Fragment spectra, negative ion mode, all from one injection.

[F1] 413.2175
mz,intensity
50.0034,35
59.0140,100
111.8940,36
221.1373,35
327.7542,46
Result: Best ion formula, uncertain: C21H33O8-. The spectrum may be mixed. It comes off at 636 s. Collision energy 30.

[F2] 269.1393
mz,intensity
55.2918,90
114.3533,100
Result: Composition C14H21O5-; not identified further. A better scan would help confirm this. The spectrum may be mixed. It comes off at 637 s. Collision energy 30.

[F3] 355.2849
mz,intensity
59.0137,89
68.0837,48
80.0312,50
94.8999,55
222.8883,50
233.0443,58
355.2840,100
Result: Best ion formula, uncertain: C21H39O4-. Some main peaks are unassigned, so the spectrum may be mixed. The spectrum may be mixed. It comes off at 638 s. Collision energy 30.

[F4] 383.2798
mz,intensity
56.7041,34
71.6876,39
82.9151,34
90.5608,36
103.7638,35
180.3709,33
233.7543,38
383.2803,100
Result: Best ion formula, uncertain: C22H39O5-. A better scan would help confirm this. Some main peaks are unassigned, so the spectrum may be mixed. The spectrum may be mixed. It comes off at 638 s. Collision energy 30.

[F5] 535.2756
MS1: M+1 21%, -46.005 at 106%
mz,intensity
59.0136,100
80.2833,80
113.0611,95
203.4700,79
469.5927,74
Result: Best ion formula, uncertain: C25H43O12-. This ion alone may not settle the call. Some main peaks are unassigned, so the spectrum may be mixed. It comes off at 638 s. Collision energy 30.

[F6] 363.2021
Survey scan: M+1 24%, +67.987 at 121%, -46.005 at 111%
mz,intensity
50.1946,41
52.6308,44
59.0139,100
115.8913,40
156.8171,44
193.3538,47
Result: Best ion formula, uncertain: C17H31O8-. Some main peaks are unassigned, so the spectrum may be mixed. It comes off at 638 s. Collision energy 30.

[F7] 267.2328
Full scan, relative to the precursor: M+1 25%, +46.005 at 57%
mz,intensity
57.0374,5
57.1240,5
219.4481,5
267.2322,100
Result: Best ion formula, uncertain: C17H31O2-. This ion alone may not settle the call. It comes off at 638 s. Collision energy 30.

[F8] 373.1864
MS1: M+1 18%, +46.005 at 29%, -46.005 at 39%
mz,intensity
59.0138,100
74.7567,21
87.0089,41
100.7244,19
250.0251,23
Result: Composition C18H29O8-; not identified further. It comes off at 638 s. Collision energy 30.

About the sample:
Source: Caenorhabditis elegans
Mass spectrometer: Thermo Orbitrap ID-X Tribrid
Time: day 1 adult
Material: whole worms (day 1 adults)
Medium: NGM plates with OP50, 51 mM NaCl
Method: negative mode lipidomics, C18
Genotype: wild type
Sample metadata: sample source: C.Elegans tissue
Data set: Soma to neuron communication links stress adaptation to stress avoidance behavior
